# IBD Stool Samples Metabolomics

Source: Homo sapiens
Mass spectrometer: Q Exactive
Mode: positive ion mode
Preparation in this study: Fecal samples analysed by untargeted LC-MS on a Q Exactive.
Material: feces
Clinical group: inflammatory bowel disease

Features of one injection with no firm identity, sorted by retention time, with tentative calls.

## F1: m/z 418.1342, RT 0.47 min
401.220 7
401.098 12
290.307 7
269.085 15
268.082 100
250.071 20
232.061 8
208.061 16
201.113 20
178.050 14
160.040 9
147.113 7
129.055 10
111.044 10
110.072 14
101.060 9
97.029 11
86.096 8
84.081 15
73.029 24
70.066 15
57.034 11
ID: Ion formula probably C17H24NO11+. This scan alone may not settle the call. (p = 0.76).
Fragment ions: 57.034 = C3H5O+; 70.066 = C4H8N+; 73.029 = C3H5O2+; 84.081 = C5H10N+; 86.096 = C5H12N+; 97.029 = C5H5O2+; 101.060 = C5H9O2+; 111.044 = C6H7O2+; 129.055 = C6H9O3+; 160.040 = C9H6NO2+; 178.050 = C9H8NO3+; 201.113 = C10H17O4+; 208.061 = C10H10NO4+; 250.071 = C12H12NO5+; 268.082 = C12H14NO6+

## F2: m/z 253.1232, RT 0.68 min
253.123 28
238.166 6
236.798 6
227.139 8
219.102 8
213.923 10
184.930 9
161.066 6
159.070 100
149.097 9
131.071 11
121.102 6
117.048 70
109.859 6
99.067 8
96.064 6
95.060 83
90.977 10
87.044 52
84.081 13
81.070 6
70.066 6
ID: [M+H]+ of C10H16N6S; best candidate, uncertain: CN=C(NC#N)NCCSCC1N=CN=C1C. (p = 0.52).
Chance of each structure for C10H16N6S [M+H]+: CN=C(NC#N)NCCSCC1N=CN=C1C, p=0.52; CN=C(NC#N)NCCSCCc1cnc[nH]1, p=0.05; none of these, p=0.43
Fragment ions: 70.066 = C4H8N+; 81.070 = C6H9+; 84.081 = C5H10N+; 95.060 = C5H7N2+; 117.048 = C4H9N2S+; 159.070 = C5H11N4S+ (C5H6N2 lost); 253.123 = precursor

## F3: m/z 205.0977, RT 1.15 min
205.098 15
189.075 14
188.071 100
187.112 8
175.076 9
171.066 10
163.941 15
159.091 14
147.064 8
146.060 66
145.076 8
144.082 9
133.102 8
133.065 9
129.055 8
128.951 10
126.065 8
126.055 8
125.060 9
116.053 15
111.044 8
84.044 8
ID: C11H13N2O2+; most likely C11H12N2O2 as [M+H]+. No structure assigned. (p = 0.90).
Chance of each structure for C11H12N2O2 [M+H]+: Tryptophan, NC(Cc1c[nH]c2ccccc12)C(=O)O, p=0.22; 2-(1H-indol-3-ylmethylamino)acetic acid, O=C(O)CNCc1c[nH]c2ccccc12, p=0.05; none of these, p=0.73
Fragment ions: 84.044 = C4H6NO+; 111.044 = C6H7O2+ (C5H6N2 lost); 125.060 = C7H9O2+ (C4H4N2 lost); 126.055 = C6H8NO2+ (C5H5N lost); 133.065 = C9H9O+ (C2H4N2O lost); 133.102 = C10H13+ (CN2O2 lost); 144.082 = C10H10N+ (CH3NO2 lost); 145.076 = C9H9N2+ (C2H4O2 lost); 146.060 = C9H8NO+ (C2H5NO lost); 159.091 = C10H11N2+ (CH2O2 lost); 188.071 = C11H10NO2+ (NH3 lost); 205.098 = precursor

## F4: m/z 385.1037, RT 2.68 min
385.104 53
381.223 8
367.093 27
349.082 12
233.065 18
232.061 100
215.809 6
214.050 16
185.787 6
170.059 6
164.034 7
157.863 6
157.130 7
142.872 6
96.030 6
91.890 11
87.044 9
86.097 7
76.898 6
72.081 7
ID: C19H17N2O7+; most likely C19H16N2O7 as [M+H]+. No structure assigned. (p = 0.80).
Chance of each structure for C19H16N2O7 [M+H]+: COCCN1C(=O)c2ccc(C(=O)Nc3ccc(O)c(C(=O)O)c3)cc2C1=O, p=0.29; none of these, p=0.71
Fragment ions: 87.044 = C4H7O2+; 96.030 = CH6NO4+; 164.034 = C8H6NO3+; 214.050 = C12H8NO3+; 232.061 = C12H10NO4+; 349.082 = C19H13N2O5+ (2 H2O lost); 367.093 = C19H15N2O6+ (H2O lost); 385.104 = precursor

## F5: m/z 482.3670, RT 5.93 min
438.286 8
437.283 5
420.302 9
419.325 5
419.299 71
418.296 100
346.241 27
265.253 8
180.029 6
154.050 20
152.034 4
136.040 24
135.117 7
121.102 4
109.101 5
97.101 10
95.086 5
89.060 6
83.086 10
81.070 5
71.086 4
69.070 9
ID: Low-mass fragments fit 154.050 C7H8NO3+, 135.117 C10H15+, 109.101 C8H13+, 97.101 C7H13+, 95.086 C7H11+, 89.060 C4H9O2+, 83.086 C6H11+, 69.070 C5H9+.

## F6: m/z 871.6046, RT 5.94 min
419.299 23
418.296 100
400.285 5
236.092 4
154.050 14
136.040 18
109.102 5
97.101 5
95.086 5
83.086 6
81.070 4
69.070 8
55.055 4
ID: Ion formula probably C50H83N2O10+. This ion alone may not settle the call. (p = 0.79).
Fragment ions: 55.055 = C4H7+; 69.070 = C5H9+; 81.070 = C6H9+; 83.086 = C6H11+; 95.086 = C7H11+; 97.101 = C7H13+; 109.102 = C8H13+; 136.040 = C7H6NO2+; 154.050 = C7H8NO3+; 236.092 = C12H14NO4+; 400.285 = C25H38NO3+; 418.296 = C25H40NO4+

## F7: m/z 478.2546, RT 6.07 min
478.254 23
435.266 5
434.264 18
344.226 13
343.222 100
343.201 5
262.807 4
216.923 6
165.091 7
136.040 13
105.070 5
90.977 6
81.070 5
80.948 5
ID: Low-mass fragments fit 165.091 C10H13O2+. Formula candidates: C26H41NO3PS+ (score 0.08, explains 59%).
